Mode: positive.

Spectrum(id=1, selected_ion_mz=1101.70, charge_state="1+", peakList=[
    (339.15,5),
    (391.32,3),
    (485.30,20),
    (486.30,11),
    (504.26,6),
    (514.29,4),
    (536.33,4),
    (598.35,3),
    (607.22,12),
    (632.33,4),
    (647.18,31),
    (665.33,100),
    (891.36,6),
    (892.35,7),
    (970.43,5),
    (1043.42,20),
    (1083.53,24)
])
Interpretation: [M+H]+ of C60H92N8O11; probably Aureobasidin A, CCC(C)C1NC(=O)C2CCCN2C(=O)C(Cc2ccccc2)N(C)C(=O)C(Cc2ccccc2)NC(=O)C(C(C)C)N(C)C(=O)C(C(C)CC)OC(=O)C(C(C)(C)O)N(C)C(=O)C(CC(C)C)NC(=O)C(C(C)C)N(C)C1=O or a near isomer. A better scan would help confirm this. (p = 0.71). Observed at 44.6 min. Collision energy 35.
Structure candidates for C60H92N8O11 [M+H]+, most likely first: Aureobasidin A, CCC(C)C1NC(=O)C2CCCN2C(=O)C(Cc2ccccc2)N(C)C(=O)C(Cc2ccccc2)NC(=O)C(C(C)C)N(C)C(=O)C(C(C)CC)OC(=O)C(C(C)(C)O)N(C)C(=O)C(CC(C)C)NC(=O)C(C(C)C)N(C)C1=O (0.23); CCC(C)C1OC(=O)C(C(C)(C)O)N(C)C(=O)C(CC(C)C)NC(=O)C(C(C)C)N(C)C(=O)C(CC(C)C)NC(=O)C2CCCN2C(=O)C(Cc2ccccc2)N(C)C(=O)C(Cc2ccccc2)NC(=O)C(C(C)C)N(C)C1=O (0.04); not listed (0.73)

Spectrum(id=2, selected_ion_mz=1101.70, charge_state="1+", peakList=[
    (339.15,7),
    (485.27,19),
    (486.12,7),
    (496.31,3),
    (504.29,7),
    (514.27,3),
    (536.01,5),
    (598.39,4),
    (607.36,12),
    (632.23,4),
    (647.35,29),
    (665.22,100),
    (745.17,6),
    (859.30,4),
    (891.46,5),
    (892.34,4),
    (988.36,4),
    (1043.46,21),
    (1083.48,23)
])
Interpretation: Tentatively Aureobasidin A, CCC(C)C1NC(=O)C2CCCN2C(=O)C(Cc2ccccc2)N(C)C(=O)C(Cc2ccccc2)NC(=O)C(C(C)C)N(C)C(=O)C(C(C)CC)OC(=O)C(C(C)(C)O)N(C)C(=O)C(CC(C)C)NC(=O)C(C(C)C)N(C)C1=O or a related isomer (C60H92N8O11, [M+H]+). A better scan would help confirm this. (p = 0.52). Observed at 49.7 min. Collision energy 35.
Structure candidates for C60H92N8O11 [M+H]+, most likely first: Aureobasidin A, CCC(C)C1NC(=O)C2CCCN2C(=O)C(Cc2ccccc2)N(C)C(=O)C(Cc2ccccc2)NC(=O)C(C(C)C)N(C)C(=O)C(C(C)CC)OC(=O)C(C(C)(C)O)N(C)C(=O)C(CC(C)C)NC(=O)C(C(C)C)N(C)C1=O (0.52); CCC(C)C1OC(=O)C(C(C)(C)O)N(C)C(=O)C(CC(C)C)NC(=O)C(C(C)C)N(C)C(=O)C(CC(C)C)NC(=O)C2CCCN2C(=O)C(Cc2ccccc2)N(C)C(=O)C(Cc2ccccc2)NC(=O)C(C(C)C)N(C)C1=O (0.03); not listed (0.45)

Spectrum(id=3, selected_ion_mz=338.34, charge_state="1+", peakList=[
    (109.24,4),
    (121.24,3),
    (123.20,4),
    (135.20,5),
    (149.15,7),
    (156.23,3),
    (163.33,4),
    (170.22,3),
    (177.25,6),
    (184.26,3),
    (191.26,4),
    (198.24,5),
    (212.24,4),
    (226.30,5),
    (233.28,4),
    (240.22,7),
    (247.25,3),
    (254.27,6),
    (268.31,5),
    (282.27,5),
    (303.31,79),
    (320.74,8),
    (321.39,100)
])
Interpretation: Ion formula probably C22H44NO+. The call may need more than this one scan. Observed at 50.2 min. Collision energy 35.

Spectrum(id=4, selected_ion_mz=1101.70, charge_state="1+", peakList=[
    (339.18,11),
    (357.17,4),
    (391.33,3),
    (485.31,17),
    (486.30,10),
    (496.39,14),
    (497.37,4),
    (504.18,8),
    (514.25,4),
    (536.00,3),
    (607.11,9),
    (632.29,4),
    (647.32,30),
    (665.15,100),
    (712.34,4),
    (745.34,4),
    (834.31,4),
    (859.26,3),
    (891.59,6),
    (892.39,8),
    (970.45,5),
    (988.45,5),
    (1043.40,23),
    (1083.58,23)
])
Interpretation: Ion formula probably C60H93N8O11+. A better scan would help confirm this. Observed at 50.5 min. Collision energy 35.

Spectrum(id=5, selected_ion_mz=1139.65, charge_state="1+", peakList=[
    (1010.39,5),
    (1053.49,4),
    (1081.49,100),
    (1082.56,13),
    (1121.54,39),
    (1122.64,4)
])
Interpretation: Ion formula probably C60H92KN8O11+. This ion alone may not settle the call. Observed at 51.4 min. Collision energy 35.

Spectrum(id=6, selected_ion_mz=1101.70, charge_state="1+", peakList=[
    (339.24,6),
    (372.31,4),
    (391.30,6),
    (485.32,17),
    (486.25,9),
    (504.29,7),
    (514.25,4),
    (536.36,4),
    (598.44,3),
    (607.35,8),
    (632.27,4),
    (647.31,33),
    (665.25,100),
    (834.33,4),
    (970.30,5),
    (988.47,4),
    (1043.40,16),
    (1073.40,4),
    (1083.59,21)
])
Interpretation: Tentatively Aureobasidin A, CCC(C)C1NC(=O)C2CCCN2C(=O)C(Cc2ccccc2)N(C)C(=O)C(Cc2ccccc2)NC(=O)C(C(C)C)N(C)C(=O)C(C(C)CC)OC(=O)C(C(C)(C)O)N(C)C(=O)C(CC(C)C)NC(=O)C(C(C)C)N(C)C1=O or a related isomer (C60H92N8O11, [M+H]+). A better scan would help confirm this. (p = 0.52). Observed at 51.5 min. Collision energy 35.
Structure candidates for C60H92N8O11 [M+H]+, most likely first: Aureobasidin A, CCC(C)C1NC(=O)C2CCCN2C(=O)C(Cc2ccccc2)N(C)C(=O)C(Cc2ccccc2)NC(=O)C(C(C)C)N(C)C(=O)C(C(C)CC)OC(=O)C(C(C)(C)O)N(C)C(=O)C(CC(C)C)NC(=O)C(C(C)C)N(C)C1=O (0.52); CCC(C)C1OC(=O)C(C(C)(C)O)N(C)C(=O)C(CC(C)C)NC(=O)C(C(C)C)N(C)C(=O)C(CC(C)C)NC(=O)C2CCCN2C(=O)C(Cc2ccccc2)N(C)C(=O)C(Cc2ccccc2)NC(=O)C(C(C)C)N(C)C1=O (0.07); CCC(C)C1NC(=O)C2CCCN2C(=O)C(Cc2ccccc2)N(C)C(=O)C(Cc2ccccc2)NC(=O)C(C(C)C)N(C)C(=O)C(C(C)CC)OC(=O)C(C(O)CC)N(C)C(=O)C(CC(C)C)NC(=O)C(C(C)C)N(C)C1=O (0.04); not listed (0.37)

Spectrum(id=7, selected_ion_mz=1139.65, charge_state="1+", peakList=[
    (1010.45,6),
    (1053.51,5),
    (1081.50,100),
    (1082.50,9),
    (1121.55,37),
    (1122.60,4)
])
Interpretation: Ion formula probably C60H92KN8O11+. This ion alone may not settle the call. Observed at 51.8 min. Collision energy 35.

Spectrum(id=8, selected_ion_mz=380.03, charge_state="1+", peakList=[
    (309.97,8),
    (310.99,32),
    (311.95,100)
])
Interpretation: Reads as inorganic or metal-containing ion. A better scan would help confirm this. (p = 0.78). Observed at 52.2 min. Collision energy 35.

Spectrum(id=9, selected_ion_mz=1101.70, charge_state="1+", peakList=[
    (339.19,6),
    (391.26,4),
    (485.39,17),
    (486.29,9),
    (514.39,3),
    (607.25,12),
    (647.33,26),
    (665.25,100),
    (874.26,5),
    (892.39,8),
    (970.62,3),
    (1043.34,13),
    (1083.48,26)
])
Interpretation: Tentatively Aureobasidin A, CCC(C)C1NC(=O)C2CCCN2C(=O)C(Cc2ccccc2)N(C)C(=O)C(Cc2ccccc2)NC(=O)C(C(C)C)N(C)C(=O)C(C(C)CC)OC(=O)C(C(C)(C)O)N(C)C(=O)C(CC(C)C)NC(=O)C(C(C)C)N(C)C1=O or a related isomer (C60H92N8O11, [M+H]+). Class: Peptidomimetics. A better scan would help confirm this. (p = 0.52). Observed at 52.6 min. Collision energy 35.
Structure candidates for C60H92N8O11 [M+H]+, most likely first: Aureobasidin A, CCC(C)C1NC(=O)C2CCCN2C(=O)C(Cc2ccccc2)N(C)C(=O)C(Cc2ccccc2)NC(=O)C(C(C)C)N(C)C(=O)C(C(C)CC)OC(=O)C(C(C)(C)O)N(C)C(=O)C(CC(C)C)NC(=O)C(C(C)C)N(C)C1=O (0.52); CCC(C)C1OC(=O)C(C(C)(C)O)N(C)C(=O)C(CC(C)C)NC(=O)C(C(C)C)N(C)C(=O)C(CC(C)C)NC(=O)C2CCCN2C(=O)C(Cc2ccccc2)N(C)C(=O)C(Cc2ccccc2)NC(=O)C(C(C)C)N(C)C1=O (0.09); CCC(C)C1NC(=O)C2CCCN2C(=O)C(Cc2ccccc2)N(C)C(=O)C(Cc2ccccc2)NC(=O)C(C(C)C)N(C)C(=O)C(C(C)CC)OC(=O)C(C(O)CC)N(C)C(=O)C(CC(C)C)NC(=O)C(C(C)C)N(C)C1=O (0.04); CCC(C)C1N=C(O)C2CCCN2C(=O)C(C(O)c2ccccc2)N(C)C(=O)C(Cc2ccccc2)N=C(O)C(C(C)C)N(C)C(=O)C(C(C)CC)OC(=O)C(C(C)C)N(C)C(=O)C(CC(C)C)N=C(O)C(C(C)C)N(C)C1=O (0.04); not listed (0.31)

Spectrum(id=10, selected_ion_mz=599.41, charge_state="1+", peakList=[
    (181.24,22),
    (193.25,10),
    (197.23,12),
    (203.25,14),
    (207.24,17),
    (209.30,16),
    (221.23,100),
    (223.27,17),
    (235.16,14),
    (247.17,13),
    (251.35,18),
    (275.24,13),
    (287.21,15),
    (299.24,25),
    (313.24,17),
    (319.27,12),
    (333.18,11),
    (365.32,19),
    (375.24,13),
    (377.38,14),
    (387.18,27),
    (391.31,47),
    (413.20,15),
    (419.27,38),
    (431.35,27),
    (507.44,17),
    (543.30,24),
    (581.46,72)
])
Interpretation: Ion formula probably C40H55O4+. The call may need more than this one scan. Observed at 53.3 min. Collision energy 35.

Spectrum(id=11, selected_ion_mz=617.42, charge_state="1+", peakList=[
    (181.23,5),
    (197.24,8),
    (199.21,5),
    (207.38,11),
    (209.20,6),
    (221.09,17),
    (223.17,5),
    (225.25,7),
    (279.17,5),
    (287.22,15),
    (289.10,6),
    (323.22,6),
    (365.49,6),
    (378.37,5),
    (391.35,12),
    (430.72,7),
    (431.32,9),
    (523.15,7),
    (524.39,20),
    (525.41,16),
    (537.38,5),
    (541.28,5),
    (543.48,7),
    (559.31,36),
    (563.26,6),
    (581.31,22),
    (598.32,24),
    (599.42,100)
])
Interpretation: Ion formula probably C40H57O5+. The call may need more than this one scan. Observed at 53.3 min. Collision energy 35.

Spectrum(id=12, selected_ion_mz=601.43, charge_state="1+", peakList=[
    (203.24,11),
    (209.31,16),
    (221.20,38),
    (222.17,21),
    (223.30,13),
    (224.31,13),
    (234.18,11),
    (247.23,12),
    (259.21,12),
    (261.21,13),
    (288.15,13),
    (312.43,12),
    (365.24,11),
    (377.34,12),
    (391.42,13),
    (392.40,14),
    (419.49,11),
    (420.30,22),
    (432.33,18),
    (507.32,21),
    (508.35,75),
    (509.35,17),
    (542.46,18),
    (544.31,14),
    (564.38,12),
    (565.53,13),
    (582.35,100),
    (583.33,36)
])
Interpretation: Ion formula probably C40H57O4+. The call may need more than this one scan. Observed at 53.7 min. Collision energy 35.

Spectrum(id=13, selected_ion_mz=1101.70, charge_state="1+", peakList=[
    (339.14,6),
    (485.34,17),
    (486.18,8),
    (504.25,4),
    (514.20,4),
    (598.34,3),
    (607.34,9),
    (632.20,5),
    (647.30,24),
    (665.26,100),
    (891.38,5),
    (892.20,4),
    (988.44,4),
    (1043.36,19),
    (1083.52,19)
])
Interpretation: Tentatively Aureobasidin A, CCC(C)C1NC(=O)C2CCCN2C(=O)C(Cc2ccccc2)N(C)C(=O)C(Cc2ccccc2)NC(=O)C(C(C)C)N(C)C(=O)C(C(C)CC)OC(=O)C(C(C)(C)O)N(C)C(=O)C(CC(C)C)NC(=O)C(C(C)C)N(C)C1=O or a related isomer (C60H92N8O11, [M+H]+). A better scan would help confirm this. (p = 0.52). Observed at 55.0 min. Collision energy 35.
Structure candidates for C60H92N8O11 [M+H]+, most likely first: Aureobasidin A, CCC(C)C1NC(=O)C2CCCN2C(=O)C(Cc2ccccc2)N(C)C(=O)C(Cc2ccccc2)NC(=O)C(C(C)C)N(C)C(=O)C(C(C)CC)OC(=O)C(C(C)(C)O)N(C)C(=O)C(CC(C)C)NC(=O)C(C(C)C)N(C)C1=O (0.52); CCC(C)C1OC(=O)C(C(C)(C)O)N(C)C(=O)C(CC(C)C)NC(=O)C(C(C)C)N(C)C(=O)C(CC(C)C)NC(=O)C2CCCN2C(=O)C(Cc2ccccc2)N(C)C(=O)C(Cc2ccccc2)NC(=O)C(C(C)C)N(C)C1=O (0.04); not listed (0.44)

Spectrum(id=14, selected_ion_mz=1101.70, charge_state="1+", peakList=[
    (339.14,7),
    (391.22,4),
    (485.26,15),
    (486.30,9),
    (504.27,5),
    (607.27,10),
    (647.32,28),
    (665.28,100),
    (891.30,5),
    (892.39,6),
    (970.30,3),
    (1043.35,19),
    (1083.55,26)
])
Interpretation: Tentatively Aureobasidin A, CCC(C)C1NC(=O)C2CCCN2C(=O)C(Cc2ccccc2)N(C)C(=O)C(Cc2ccccc2)NC(=O)C(C(C)C)N(C)C(=O)C(C(C)CC)OC(=O)C(C(C)(C)O)N(C)C(=O)C(CC(C)C)NC(=O)C(C(C)C)N(C)C1=O or a related isomer (C60H92N8O11, [M+H]+). A better scan would help confirm this. (p = 0.52). Observed at 55.8 min. Collision energy 35.
Structure candidates for C60H92N8O11 [M+H]+, most likely first: Aureobasidin A, CCC(C)C1NC(=O)C2CCCN2C(=O)C(Cc2ccccc2)N(C)C(=O)C(Cc2ccccc2)NC(=O)C(C(C)C)N(C)C(=O)C(C(C)CC)OC(=O)C(C(C)(C)O)N(C)C(=O)C(CC(C)C)NC(=O)C(C(C)C)N(C)C1=O (0.52); CCC(C)C1OC(=O)C(C(C)(C)O)N(C)C(=O)C(CC(C)C)NC(=O)C(C(C)C)N(C)C(=O)C(CC(C)C)NC(=O)C2CCCN2C(=O)C(Cc2ccccc2)N(C)C(=O)C(Cc2ccccc2)NC(=O)C(C(C)C)N(C)C1=O (0.03); not listed (0.45)

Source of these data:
Study organism: Spinacia oleracea
MS platform: LTQ-FT (Thermo Fisher Scientific)
Sample: treatment: UV cut film; organism: Spinacia oleracea; cultivar: Nihon
